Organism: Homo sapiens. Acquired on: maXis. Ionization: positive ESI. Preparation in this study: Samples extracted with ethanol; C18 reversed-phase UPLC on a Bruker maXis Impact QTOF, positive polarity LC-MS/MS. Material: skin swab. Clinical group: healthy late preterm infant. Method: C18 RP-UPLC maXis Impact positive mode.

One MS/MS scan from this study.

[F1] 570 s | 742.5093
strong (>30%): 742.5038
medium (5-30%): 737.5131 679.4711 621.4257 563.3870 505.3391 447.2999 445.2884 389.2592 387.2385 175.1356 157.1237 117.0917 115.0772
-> Low-mass fragments fit 115.0772 C6H11O2+.
